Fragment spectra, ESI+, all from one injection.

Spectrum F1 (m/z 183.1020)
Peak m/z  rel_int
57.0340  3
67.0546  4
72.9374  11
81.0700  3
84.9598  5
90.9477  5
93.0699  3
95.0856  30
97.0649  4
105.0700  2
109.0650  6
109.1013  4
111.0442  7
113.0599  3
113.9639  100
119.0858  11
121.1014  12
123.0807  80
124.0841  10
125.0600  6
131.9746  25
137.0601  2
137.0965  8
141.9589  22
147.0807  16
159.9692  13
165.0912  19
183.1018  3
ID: C10H15O3+; most likely C10H14O3 as [M+H]+. No structure assigned. Much of the strong signal is not assigned to this ion. Observed at 151 s.

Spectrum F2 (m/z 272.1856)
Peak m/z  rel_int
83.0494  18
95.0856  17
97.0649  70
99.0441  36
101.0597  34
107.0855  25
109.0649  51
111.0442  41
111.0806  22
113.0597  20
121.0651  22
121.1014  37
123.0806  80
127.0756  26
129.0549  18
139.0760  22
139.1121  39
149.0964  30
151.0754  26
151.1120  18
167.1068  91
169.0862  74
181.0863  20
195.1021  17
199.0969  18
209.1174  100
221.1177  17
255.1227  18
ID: C14H26NO4+; most likely C14H22O4 as [M+NH4]+. No structure assigned. Estimated probability 0.86. Observed at 153 s.
Peak formulas, by exact mass: 209.1174 C12H17O3+ loss of C2H9NO; 199.0969 C10H15O4+ loss of C4H11N; 195.1021 C11H15O3+ loss of C3H11NO; 169.0862 C9H13O3+; 167.1068 C10H15O2+; 151.1120 C10H15O+; 149.0964 C10H13O+; 139.1121 C9H15O+; 139.0760 C8H11O2+; 129.0549 C6H9O3+; 127.0756 C7H11O2+; 121.0651 C8H9O+; 113.0597 C6H9O2+; 111.0806 C7H11O+; 111.0442 C6H7O2+; 109.0649 C7H9O+; 107.0855 C8H11+; 101.0597 C5H9O2+; 99.0441 C5H7O2+; 97.0649 C6H9O+; 95.0856 C7H11+; 83.0494 C5H7O+

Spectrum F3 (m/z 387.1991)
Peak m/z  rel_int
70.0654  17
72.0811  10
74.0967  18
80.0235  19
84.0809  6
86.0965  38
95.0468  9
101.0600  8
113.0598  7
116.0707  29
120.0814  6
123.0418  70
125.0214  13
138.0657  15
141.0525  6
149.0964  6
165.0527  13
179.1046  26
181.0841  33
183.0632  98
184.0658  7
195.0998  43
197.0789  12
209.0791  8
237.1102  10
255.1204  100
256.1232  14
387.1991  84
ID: By mass alone: 149.0964 C10H13O+, 138.0657 C6H8N3O+, 120.0814 C8H10N+, 116.0707 C5H10NO2+, 101.0600 C5H9O2+, 86.0965 C5H12N+, 84.0809 C5H10N+, 74.0967 C4H12N+, 72.0811 C4H10N+, 70.0654 C4H8N+. Often a marker: 86.0965 (leucine or isoleucine immonium), 70.0654 (proline immonium); isomers are possible. Observed at 155 s.

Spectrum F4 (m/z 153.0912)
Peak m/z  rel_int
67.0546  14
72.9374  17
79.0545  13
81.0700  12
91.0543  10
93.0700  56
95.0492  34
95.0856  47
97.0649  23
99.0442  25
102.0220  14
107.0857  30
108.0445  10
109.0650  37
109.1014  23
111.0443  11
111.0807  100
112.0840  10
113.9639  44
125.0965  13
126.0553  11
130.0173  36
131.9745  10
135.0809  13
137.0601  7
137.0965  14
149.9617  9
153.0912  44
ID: C9H13O2+; most likely C9H12O2 as [M+H]+. No structure assigned. Estimated probability 0.78. Observed at 156 s.
Peak formulas, by exact mass: 153.0912 precursor; 137.0601 C8H9O2+ loss of CH4; 135.0809 C9H11O+ loss of H2O; 125.0965 C8H13O+ loss of CO; 111.0807 C7H11O+ loss of C2H2O; 111.0443 C6H7O2+ loss of C3H6; 109.1014 C8H13+ loss of CO2; 109.0650 C7H9O+ loss of C2H4O; 107.0857 C8H11+ loss of CH2O2; 99.0442 C5H7O2+ loss of C4H6; 97.0649 C6H9O+ loss of C3H4O; 95.0856 C7H11+ loss of C2H2O2; 95.0492 C6H7O+ loss of C3H6O; 93.0700 C7H9+ loss of C2H4O2; 91.0543 C7H7+ loss of C2H6O2; 81.0700 C6H9+ loss of C3H4O2; 79.0545 C6H7+ loss of C3H6O2; 67.0546 C5H7+ loss of C4H6O2
Chance of each structure for C9H12O2 [M+H]+: 0.08 2-Propenyl 2,4-hexadienoate, C=CCOC(=O)C=CC=CC; 0.03 4-(5-methyl-2-furanyl)-2-butanone, CC(=O)CCc1ccc(C)o1; 0.89 not listed

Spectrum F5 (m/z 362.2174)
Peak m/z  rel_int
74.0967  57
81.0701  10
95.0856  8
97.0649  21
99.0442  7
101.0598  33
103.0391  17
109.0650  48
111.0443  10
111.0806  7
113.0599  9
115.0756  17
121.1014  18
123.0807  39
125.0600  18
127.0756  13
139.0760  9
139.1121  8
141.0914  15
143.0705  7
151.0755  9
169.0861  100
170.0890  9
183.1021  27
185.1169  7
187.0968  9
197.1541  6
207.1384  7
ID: Best ion formula, uncertain: C17H32NO7+. Estimated probability 0.80. Observed at 157 s.
Peak formulas, by exact mass: 197.1541 C12H21O2+; 187.0968 C9H15O4+; 185.1169 C10H17O3+; 183.1021 C10H15O3+; 169.0861 C9H13O3+; 151.0755 C9H11O2+; 143.0705 C7H11O3+; 141.0914 C8H13O2+; 139.1121 C9H15O+; 139.0760 C8H11O2+; 127.0756 C7H11O2+; 125.0600 C7H9O2+; 115.0756 C6H11O2+; 113.0599 C6H9O2+; 111.0806 C7H11O+; 111.0443 C6H7O2+; 109.0650 C7H9O+; 103.0391 C4H7O3+; 101.0598 C5H9O2+; 99.0442 C5H7O2+; 97.0649 C6H9O+; 95.0856 C7H11+; 81.0701 C6H9+

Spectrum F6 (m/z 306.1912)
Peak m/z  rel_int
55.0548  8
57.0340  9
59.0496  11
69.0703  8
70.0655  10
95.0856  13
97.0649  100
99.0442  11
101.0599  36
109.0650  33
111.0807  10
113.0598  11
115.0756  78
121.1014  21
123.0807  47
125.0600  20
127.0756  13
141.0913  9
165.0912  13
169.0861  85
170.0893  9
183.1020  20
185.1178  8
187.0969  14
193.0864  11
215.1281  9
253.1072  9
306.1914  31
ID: Best ion formula, uncertain: C14H28NO6+. Another ion of the same compound would help confirm this. Estimated probability 0.70. Observed at 157 s.
Peak formulas, by exact mass: 306.1914 precursor; 215.1281 C11H19O4+ loss of C3H9NO2; 193.0864 C11H13O3+; 187.0969 C9H15O4+; 185.1178 C10H17O3+; 165.0912 C10H13O2+; 141.0913 C8H13O2+; 127.0756 C7H11O2+; 125.0600 C7H9O2+; 115.0756 C6H11O2+; 113.0598 C6H9O2+; 111.0807 C7H11O+; 109.0650 C7H9O+; 101.0599 C5H9O2+; 99.0442 C5H7O2+; 97.0649 C6H9O+; 95.0856 C7H11+; 70.0655 C4H8N+; 69.0703 C5H9+; 59.0496 C3H7O+; 57.0340 C3H5O+; 55.0548 C4H7+

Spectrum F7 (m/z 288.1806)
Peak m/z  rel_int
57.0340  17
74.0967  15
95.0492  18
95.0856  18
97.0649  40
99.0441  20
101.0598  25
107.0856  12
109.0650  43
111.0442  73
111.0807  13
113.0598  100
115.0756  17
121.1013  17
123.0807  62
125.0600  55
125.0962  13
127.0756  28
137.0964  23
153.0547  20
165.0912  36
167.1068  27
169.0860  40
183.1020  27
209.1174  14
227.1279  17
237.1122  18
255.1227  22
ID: C14H26NO5+; most likely C14H22O5 as [M+NH4]+. No structure assigned. Estimated probability 0.77. Observed at 159 s.
Peak formulas, by exact mass: 227.1279 C12H19O4+ loss of C2H7NO; 209.1174 C12H17O3+ loss of C2H9NO2; 183.1020 C10H15O3+; 169.0860 C9H13O3+; 167.1068 C10H15O2+; 153.0547 C8H9O3+; 137.0964 C9H13O+; 127.0756 C7H11O2+; 125.0962 C8H13O+; 125.0600 C7H9O2+; 115.0756 C6H11O2+; 113.0598 C6H9O2+; 111.0807 C7H11O+; 111.0442 C6H7O2+; 109.0650 C7H9O+; 107.0856 C8H11+; 101.0598 C5H9O2+; 99.0441 C5H7O2+; 97.0649 C6H9O+; 95.0856 C7H11+; 95.0492 C6H7O+; 57.0340 C3H5O+

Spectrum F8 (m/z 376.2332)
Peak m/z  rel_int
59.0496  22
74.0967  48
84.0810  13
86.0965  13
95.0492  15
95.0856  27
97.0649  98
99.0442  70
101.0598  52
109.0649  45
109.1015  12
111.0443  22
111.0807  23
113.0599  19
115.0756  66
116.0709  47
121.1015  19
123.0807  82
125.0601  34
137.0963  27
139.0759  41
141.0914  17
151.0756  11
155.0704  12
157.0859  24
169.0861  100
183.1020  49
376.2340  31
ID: Best ion formula, uncertain: C18H34NO7+. Estimated probability 0.61. Observed at 160 s.
Peak formulas, by exact mass: 376.2340 precursor; 183.1020 C10H15O3+; 169.0861 C9H13O3+; 157.0859 C8H13O3+; 155.0704 C8H11O3+; 151.0756 C9H11O2+; 141.0914 C8H13O2+; 139.0759 C8H11O2+; 137.0963 C9H13O+; 125.0601 C7H9O2+; 116.0709 C5H10NO2+; 115.0756 C6H11O2+; 113.0599 C6H9O2+; 111.0807 C7H11O+; 111.0443 C6H7O2+; 109.1015 C8H13+; 109.0649 C7H9O+; 101.0598 C5H9O2+; 99.0442 C5H7O2+; 97.0649 C6H9O+; 95.0856 C7H11+; 95.0492 C6H7O+; 86.0965 C5H12N+; 84.0810 C5H10N+; 74.0967 C4H12N+; 59.0496 C3H7O+

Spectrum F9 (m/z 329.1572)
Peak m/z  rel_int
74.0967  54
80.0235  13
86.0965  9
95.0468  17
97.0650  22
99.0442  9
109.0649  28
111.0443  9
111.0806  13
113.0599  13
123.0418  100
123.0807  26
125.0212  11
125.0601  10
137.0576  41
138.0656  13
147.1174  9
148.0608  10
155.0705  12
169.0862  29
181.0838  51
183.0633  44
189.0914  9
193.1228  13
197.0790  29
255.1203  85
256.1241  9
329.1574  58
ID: Best ion formula, uncertain: C14H26NaO7+. Estimated probability 0.75. Observed at 161 s.
Peak formulas, by exact mass: 329.1574 precursor; 255.1203 C11H20NaO5+ loss of C3H6O2; 197.0790 C8H14NaO4+; 193.1228 C12H17O2+; 189.0914 C12H13O2+; 183.0633 C7H12NaO4+; 181.0838 C8H14NaO3+; 169.0862 C9H13O3+; 155.0705 C8H11O3+; 147.1174 C11H15+; 137.0576 C6H10NaO2+; 125.0601 C7H9O2+; 125.0212 C4H6NaO3+; 123.0418 C5H8NaO2+; 113.0599 C6H9O2+; 111.0806 C7H11O+; 111.0443 C6H7O2+; 109.0649 C7H9O+; 99.0442 C5H7O2+; 97.0650 C6H9O+; 95.0468 C4H8NaO+

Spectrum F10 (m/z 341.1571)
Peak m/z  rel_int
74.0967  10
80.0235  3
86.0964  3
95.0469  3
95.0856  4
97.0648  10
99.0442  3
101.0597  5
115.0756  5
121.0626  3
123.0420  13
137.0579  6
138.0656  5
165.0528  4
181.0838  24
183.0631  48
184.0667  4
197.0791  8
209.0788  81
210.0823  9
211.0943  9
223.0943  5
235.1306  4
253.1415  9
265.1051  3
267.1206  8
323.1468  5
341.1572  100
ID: C15H26NaO7+; most likely C15H26O7 as [M+Na]+. No structure assigned. Estimated probability 0.78. Observed at 162 s.
Peak formulas, by exact mass: 341.1572 precursor; 323.1468 C15H24NaO6+ loss of H2O; 267.1206 C12H20NaO5+ loss of C3H6O2; 265.1051 C12H18NaO5+ loss of C3H8O2; 253.1415 C12H22NaO4+ loss of C3H4O3; 235.1306 C12H20NaO3+; 223.0943 C10H16NaO4+; 211.0943 C9H16NaO4+; 209.0788 C9H14NaO4+; 197.0791 C8H14NaO4+; 183.0631 C7H12NaO4+; 181.0838 C8H14NaO3+; 165.0528 C7H10NaO3+; 137.0579 C6H10NaO2+; 123.0420 C5H8NaO2+; 115.0756 C6H11O2+; 101.0597 C5H9O2+; 99.0442 C5H7O2+; 97.0648 C6H9O+; 95.0856 C7H11+; 95.0469 C4H8NaO+

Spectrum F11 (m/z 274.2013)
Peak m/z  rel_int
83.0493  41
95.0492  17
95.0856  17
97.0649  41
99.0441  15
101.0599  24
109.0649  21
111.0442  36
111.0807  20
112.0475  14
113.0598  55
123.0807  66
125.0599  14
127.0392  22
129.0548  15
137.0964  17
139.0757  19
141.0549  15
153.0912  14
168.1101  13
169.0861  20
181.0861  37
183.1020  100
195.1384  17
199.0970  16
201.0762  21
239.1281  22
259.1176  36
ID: Best ion formula, uncertain: C14H28NO4+. Another ion of the same compound would help confirm this. Estimated probability 0.57. Observed at 164 s.
Peak formulas, by exact mass: 195.1384 C12H19O2+ loss of C2H9NO2; 141.0549 C7H9O3+; 139.0757 C8H11O2+; 137.0964 C9H13O+; 129.0548 C6H9O3+; 127.0392 C6H7O3+; 125.0599 C7H9O2+; 113.0598 C6H9O2+; 111.0807 C7H11O+; 111.0442 C6H7O2+; 109.0649 C7H9O+; 101.0599 C5H9O2+; 99.0441 C5H7O2+; 97.0649 C6H9O+; 95.0856 C7H11+; 95.0492 C6H7O+; 83.0493 C5H7O+

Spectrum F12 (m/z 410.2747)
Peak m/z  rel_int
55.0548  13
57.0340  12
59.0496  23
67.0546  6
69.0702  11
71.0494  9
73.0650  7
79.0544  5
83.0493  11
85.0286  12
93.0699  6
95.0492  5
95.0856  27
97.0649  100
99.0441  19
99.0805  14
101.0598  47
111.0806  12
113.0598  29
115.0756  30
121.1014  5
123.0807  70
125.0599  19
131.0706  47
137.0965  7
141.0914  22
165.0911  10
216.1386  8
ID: C19H40NO8+; most likely C19H36O8 as [M+NH4]+. No structure assigned. Estimated probability 0.82. Observed at 165 s.
Peak formulas, by exact mass: 216.1386 C14H18NO+; 165.0911 C10H13O2+; 141.0914 C8H13O2+; 137.0965 C9H13O+; 131.0706 C6H11O3+; 125.0599 C7H9O2+; 115.0756 C6H11O2+; 113.0598 C6H9O2+; 111.0806 C7H11O+; 101.0598 C5H9O2+; 99.0805 C6H11O+; 99.0441 C5H7O2+; 97.0649 C6H9O+; 95.0856 C7H11+; 95.0492 C6H7O+; 93.0699 C7H9+; 85.0286 C4H5O2+; 83.0493 C5H7O+; 79.0544 C6H7+; 73.0650 C4H9O+; 71.0494 C4H7O+; 69.0702 C5H9+; 67.0546 C5H7+; 59.0496 C3H7O+; 57.0340 C3H5O+; 55.0548 C4H7+

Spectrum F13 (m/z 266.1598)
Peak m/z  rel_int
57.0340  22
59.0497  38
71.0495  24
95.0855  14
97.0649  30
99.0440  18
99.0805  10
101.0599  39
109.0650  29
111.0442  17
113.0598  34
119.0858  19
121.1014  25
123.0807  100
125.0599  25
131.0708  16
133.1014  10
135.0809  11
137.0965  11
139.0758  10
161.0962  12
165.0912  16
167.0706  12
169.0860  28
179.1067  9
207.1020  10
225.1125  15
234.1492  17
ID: Best ion formula, uncertain: C11H24NO6+. Another ion of the same compound would help confirm this. Estimated probability 0.82. Observed at 169 s.
Peak formulas, by exact mass: 169.0860 C9H13O3+ loss of C2H11NO3; 167.0706 C9H11O3+ loss of C2H13NO3; 165.0912 C10H13O2+; 139.0758 C8H11O2+; 137.0965 C9H13O+; 135.0809 C9H11O+; 133.1014 C10H13+; 131.0708 C6H11O3+; 125.0599 C7H9O2+; 119.0858 C9H11+; 113.0598 C6H9O2+; 111.0442 C6H7O2+; 109.0650 C7H9O+; 101.0599 C5H9O2+; 99.0805 C6H11O+; 99.0440 C5H7O2+; 97.0649 C6H9O+; 95.0855 C7H11+; 71.0495 C4H7O+; 59.0497 C3H7O+; 57.0340 C3H5O+

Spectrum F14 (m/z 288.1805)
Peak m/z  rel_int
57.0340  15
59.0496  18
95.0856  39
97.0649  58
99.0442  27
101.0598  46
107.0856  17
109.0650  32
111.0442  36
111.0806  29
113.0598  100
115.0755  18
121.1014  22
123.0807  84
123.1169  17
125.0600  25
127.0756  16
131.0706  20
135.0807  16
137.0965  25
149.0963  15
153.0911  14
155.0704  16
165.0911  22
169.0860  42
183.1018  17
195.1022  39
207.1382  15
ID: C14H26NO5+; most likely C14H22O5 as [M+NH4]+. No structure assigned. Estimated probability 0.78. Observed at 170 s.
Peak formulas, by exact mass: 207.1382 C13H19O2+ loss of CH7NO3; 195.1022 C11H15O3+ loss of C3H11NO2; 183.1018 C10H15O3+; 169.0860 C9H13O3+; 155.0704 C8H11O3+; 153.0911 C9H13O2+; 149.0963 C10H13O+; 137.0965 C9H13O+; 135.0807 C9H11O+; 131.0706 C6H11O3+; 127.0756 C7H11O2+; 125.0600 C7H9O2+; 123.1169 C9H15+; 115.0755 C6H11O2+; 113.0598 C6H9O2+; 111.0806 C7H11O+; 111.0442 C6H7O2+; 109.0650 C7H9O+; 107.0856 C8H11+; 101.0598 C5H9O2+; 99.0442 C5H7O2+; 97.0649 C6H9O+; 95.0856 C7H11+; 59.0496 C3H7O+; 57.0340 C3H5O+

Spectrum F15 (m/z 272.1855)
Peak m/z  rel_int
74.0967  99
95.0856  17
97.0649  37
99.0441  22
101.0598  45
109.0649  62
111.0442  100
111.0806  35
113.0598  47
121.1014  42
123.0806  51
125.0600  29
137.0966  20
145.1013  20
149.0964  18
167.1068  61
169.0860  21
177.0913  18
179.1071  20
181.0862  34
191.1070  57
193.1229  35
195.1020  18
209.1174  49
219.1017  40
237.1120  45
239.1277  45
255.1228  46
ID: Best ion formula, uncertain: C14H26NO4+. Estimated probability 0.59. Observed at 171 s.
Peak formulas, by exact mass: 209.1174 C12H17O3+ loss of C2H9NO; 195.1020 C11H15O3+ loss of C3H11NO; 193.1229 C12H17O2+ loss of C2H9NO2; 191.1070 C12H15O2+ loss of C2H11NO2; 179.1071 C11H15O2+ loss of C3H11NO2; 177.0913 C11H13O2+ loss of C3H13NO2; 169.0860 C9H13O3+; 167.1068 C10H15O2+; 149.0964 C10H13O+; 145.1013 C11H13+; 137.0966 C9H13O+; 125.0600 C7H9O2+; 113.0598 C6H9O2+; 111.0806 C7H11O+; 111.0442 C6H7O2+; 109.0649 C7H9O+; 101.0598 C5H9O2+; 99.0441 C5H7O2+; 97.0649 C6H9O+; 95.0856 C7H11+

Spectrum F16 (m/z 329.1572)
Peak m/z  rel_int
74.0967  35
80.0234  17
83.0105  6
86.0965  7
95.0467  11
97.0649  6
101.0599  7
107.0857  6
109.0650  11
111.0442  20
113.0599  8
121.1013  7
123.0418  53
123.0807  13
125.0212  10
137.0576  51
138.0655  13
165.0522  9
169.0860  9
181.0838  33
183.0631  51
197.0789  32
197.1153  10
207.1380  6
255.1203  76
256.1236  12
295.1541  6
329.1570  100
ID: C14H26NaO7+; most likely C14H26O7 as [M+Na]+. No structure assigned. Estimated probability 0.80. Observed at 172 s.
Peak formulas, by exact mass: 329.1570 precursor; 255.1203 C11H20NaO5+ loss of C3H6O2; 207.1380 C13H19O2+; 197.1153 C9H18NaO3+; 197.0789 C8H14NaO4+; 183.0631 C7H12NaO4+; 181.0838 C8H14NaO3+; 169.0860 C9H13O3+; 165.0522 C7H10NaO3+; 137.0576 C6H10NaO2+; 125.0212 C4H6NaO3+; 123.0418 C5H8NaO2+; 113.0599 C6H9O2+; 111.0442 C6H7O2+; 109.0650 C7H9O+; 107.0857 C8H11+; 101.0599 C5H9O2+; 97.0649 C6H9O+; 95.0467 C4H8NaO+; 83.0105 C2H4NaO2+

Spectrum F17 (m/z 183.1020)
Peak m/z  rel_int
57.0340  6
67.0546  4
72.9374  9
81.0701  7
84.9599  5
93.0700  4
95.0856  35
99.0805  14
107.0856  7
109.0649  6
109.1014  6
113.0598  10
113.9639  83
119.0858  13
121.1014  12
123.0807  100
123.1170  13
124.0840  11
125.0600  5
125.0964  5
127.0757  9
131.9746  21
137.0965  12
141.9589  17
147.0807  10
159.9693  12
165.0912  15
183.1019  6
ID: C10H15O3+; most likely C10H14O3 as [M+H]+. No structure assigned. Estimated probability 0.80. Observed at 178 s.
Peak formulas, by exact mass: 183.1019 precursor; 165.0912 C10H13O2+ loss of H2O; 147.0807 C10H11O+ loss of 2 H2O; 137.0965 C9H13O+ loss of CH2O2; 127.0757 C7H11O2+ loss of C3H4O; 125.0964 C8H13O+ loss of C2H2O2; 125.0600 C7H9O2+ loss of C3H6O; 119.0858 C9H11+ loss of CH2O2 + H2O; 113.0598 C6H9O2+ loss of C4H6O; 109.1014 C8H13+ loss of C2H2O3; 109.0649 C7H9O+ loss of C3H6O2; 107.0856 C8H11+ loss of C2H4O3; 99.0805 C6H11O+ loss of C4H4O2; 95.0856 C7H11+ loss of C3H4O3; 93.0700 C7H9+ loss of C3H6O3; 81.0701 C6H9+; 67.0546 C5H7+; 57.0340 C3H5O+

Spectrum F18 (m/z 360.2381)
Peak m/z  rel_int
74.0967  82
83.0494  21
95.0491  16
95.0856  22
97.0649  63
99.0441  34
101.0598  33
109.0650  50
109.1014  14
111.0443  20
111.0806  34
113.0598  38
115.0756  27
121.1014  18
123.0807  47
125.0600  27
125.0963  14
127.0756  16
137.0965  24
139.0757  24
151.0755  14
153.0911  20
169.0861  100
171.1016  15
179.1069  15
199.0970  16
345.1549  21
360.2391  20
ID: The ion is C18H34NO6+. A better scan would help confirm this. Estimated probability 0.91. Observed at 178 s.
Peak formulas, by exact mass: 360.2391 precursor; 199.0970 C10H15O4+; 179.1069 C11H15O2+; 171.1016 C9H15O3+; 169.0861 C9H13O3+; 153.0911 C9H13O2+; 151.0755 C9H11O2+; 139.0757 C8H11O2+; 137.0965 C9H13O+; 127.0756 C7H11O2+; 125.0963 C8H13O+; 125.0600 C7H9O2+; 115.0756 C6H11O2+; 113.0598 C6H9O2+; 111.0806 C7H11O+; 111.0443 C6H7O2+; 109.1014 C8H13+; 109.0650 C7H9O+; 101.0598 C5H9O2+; 99.0441 C5H7O2+; 97.0649 C6H9O+; 95.0856 C7H11+; 95.0491 C6H7O+; 83.0494 C5H7O+

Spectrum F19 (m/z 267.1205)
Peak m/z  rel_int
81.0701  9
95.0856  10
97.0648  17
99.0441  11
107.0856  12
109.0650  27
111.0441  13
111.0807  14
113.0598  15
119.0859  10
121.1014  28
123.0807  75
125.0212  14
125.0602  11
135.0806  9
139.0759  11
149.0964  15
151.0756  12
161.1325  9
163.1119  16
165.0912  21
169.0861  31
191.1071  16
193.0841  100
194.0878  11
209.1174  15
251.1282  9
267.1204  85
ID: C12H20NaO5+; most likely C12H20O5 as [M+Na]+. No structure assigned. Estimated probability 0.81. Observed at 179 s.
Peak formulas, by exact mass: 267.1204 precursor; 209.1174 C12H17O3+ loss of H3NaO2; 193.0841 C9H14NaO3+ loss of C3H6O2; 191.1071 C12H15O2+ loss of H5NaO3; 169.0861 C9H13O3+ loss of C3H7NaO2; 165.0912 C10H13O2+; 163.1119 C11H15O+; 151.0756 C9H11O2+; 149.0964 C10H13O+; 139.0759 C8H11O2+; 135.0806 C9H11O+; 125.0602 C7H9O2+; 125.0212 C4H6NaO3+; 119.0859 C9H11+; 113.0598 C6H9O2+; 111.0807 C7H11O+; 111.0441 C6H7O2+; 109.0650 C7H9O+; 107.0856 C8H11+; 99.0441 C5H7O2+; 97.0648 C6H9O+; 95.0856 C7H11+; 81.0701 C6H9+

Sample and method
Sample origin: Mus musculus
Mass spectrometer: Q Exactive
Treatment: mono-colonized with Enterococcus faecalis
Material: feces
Project: Mono-Colonized GF Reporter Mice
